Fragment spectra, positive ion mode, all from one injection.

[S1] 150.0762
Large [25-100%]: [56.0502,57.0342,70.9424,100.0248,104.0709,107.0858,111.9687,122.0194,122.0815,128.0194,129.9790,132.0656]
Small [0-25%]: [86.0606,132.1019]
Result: Likely formula C5H11NO4 ([M+H]+, ion C5H12NO4+). Some main peaks are unassigned, so the spectrum may be mixed. Eluted at 5.2 min.

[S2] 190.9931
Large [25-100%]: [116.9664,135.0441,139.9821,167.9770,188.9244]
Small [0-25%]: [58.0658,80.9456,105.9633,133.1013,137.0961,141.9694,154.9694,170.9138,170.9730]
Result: Reads as inorganic or metal-containing ion. A better scan would help confirm this. Confidence 0.78. Eluted at 5.2 min.

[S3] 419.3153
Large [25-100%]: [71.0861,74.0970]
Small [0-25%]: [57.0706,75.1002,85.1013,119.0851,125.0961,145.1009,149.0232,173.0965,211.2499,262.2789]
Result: The ion is C26H43O4+. Some main peaks are unassigned, so the spectrum may be mixed. Eluted at 5.2 min.

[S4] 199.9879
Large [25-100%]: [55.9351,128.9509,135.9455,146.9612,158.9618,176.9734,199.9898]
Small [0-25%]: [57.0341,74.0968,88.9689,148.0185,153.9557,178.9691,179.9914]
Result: Reads as inorganic or metal-containing ion. Confidence 0.80. Eluted at 5.2 min.

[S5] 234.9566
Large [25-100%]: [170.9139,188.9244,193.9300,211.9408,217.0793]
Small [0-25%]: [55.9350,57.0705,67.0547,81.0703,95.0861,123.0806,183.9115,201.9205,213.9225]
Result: Likely iron adduct ion: FeC5H8N2O3Cl+. Confidence 0.69. Eluted at 5.2 min.

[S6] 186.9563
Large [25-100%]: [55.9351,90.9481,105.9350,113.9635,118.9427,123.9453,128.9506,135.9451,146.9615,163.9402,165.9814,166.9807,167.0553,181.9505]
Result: Reads as inorganic or metal-containing ion. Confidence 0.80. Eluted at 5.2 min.

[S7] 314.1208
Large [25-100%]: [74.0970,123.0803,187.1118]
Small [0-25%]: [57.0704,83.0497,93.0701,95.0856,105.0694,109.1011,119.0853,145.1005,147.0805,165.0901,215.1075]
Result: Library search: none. Formula candidates: C18H20NO2S+ (63% of fragment height). If right, neutral C18H19NO2S, [M+H]+. If C18H20NO2S+: peaks explained: 215.1075 C14H15O2+, 187.1118 C13H15O+, 147.0805 C10H11O+, 123.0803 C8H11O+, 119.0853 C9H11+, 109.1011 C8H13+, 105.0694 C8H9+, 95.0856 C7H11+, 93.0701 C7H9+, 83.0497 C5H7O+, 74.0970 C4H12N+, 57.0704 C4H9+. Eluted at 5.2 min.

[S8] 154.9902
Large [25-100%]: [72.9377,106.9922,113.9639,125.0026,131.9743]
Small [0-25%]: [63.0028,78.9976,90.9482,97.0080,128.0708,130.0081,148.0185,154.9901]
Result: Likely iron adduct ion: FeC4H7N2O+. Confidence 0.90. Eluted at 5.2 min.

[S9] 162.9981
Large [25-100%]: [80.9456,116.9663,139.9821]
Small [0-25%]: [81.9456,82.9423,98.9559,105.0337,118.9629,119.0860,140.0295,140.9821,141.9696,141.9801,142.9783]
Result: Reads as inorganic or metal-containing ion. Confidence 0.80. Eluted at 5.2 min.

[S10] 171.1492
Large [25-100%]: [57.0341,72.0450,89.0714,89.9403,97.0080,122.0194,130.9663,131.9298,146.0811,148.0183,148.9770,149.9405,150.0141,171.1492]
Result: The ion is C9H19N2O+. Some main peaks are unassigned, so the spectrum may be mixed. Eluted at 5.2 min.

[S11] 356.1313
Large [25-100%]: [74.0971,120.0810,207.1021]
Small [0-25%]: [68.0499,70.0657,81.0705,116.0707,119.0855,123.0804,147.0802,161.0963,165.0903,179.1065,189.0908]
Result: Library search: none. Formula: undetermined. Fragments with one fitting formula: 161.0963 C11H13O+, 123.0804 C8H11O+, 120.0810 C8H10N+, 119.0855 C9H11+, 116.0707 C5H10NO2+, 81.0705 C6H9+, 74.0971 C4H12N+, 70.0657 C4H8N+, 68.0499 C4H6N+. Eluted at 5.2 min.

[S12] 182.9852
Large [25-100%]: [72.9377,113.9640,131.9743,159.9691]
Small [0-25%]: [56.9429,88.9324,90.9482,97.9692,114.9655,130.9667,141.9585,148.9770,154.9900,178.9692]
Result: Reads as inorganic or metal-containing ion. Confidence 0.80. Eluted at 5.2 min.

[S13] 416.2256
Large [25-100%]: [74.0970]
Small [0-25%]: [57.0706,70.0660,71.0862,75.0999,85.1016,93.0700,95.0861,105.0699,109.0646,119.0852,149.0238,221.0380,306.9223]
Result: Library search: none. Formula candidates: C24H34NO3S+ (59% of fragment height). Fragments with one fitting formula: 85.1016 C6H13+, 74.0970 C4H12N+, 71.0862 C5H11+. Eluted at 5.2 min.

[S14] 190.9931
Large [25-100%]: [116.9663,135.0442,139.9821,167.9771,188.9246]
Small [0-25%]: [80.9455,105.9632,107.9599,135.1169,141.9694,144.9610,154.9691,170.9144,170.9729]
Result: Reads as inorganic or metal-containing ion. Confidence 0.80. Eluted at 5.3 min.

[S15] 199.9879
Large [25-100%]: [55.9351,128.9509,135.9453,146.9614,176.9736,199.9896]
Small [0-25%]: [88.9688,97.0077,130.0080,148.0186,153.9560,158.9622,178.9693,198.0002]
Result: Reads as inorganic or metal-containing ion. Confidence 0.80. Eluted at 5.3 min.

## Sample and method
Source given for the study: environmental samples
Acquired on: Q Exactive HF
Preparation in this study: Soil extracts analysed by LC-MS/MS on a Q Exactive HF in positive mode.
Material: forest soil
Setting: forest
Method: positive mode LC-MS/MS, Q Exactive HF
Study: Tuebingen Forest Soil Meta-Metabolome
Accession: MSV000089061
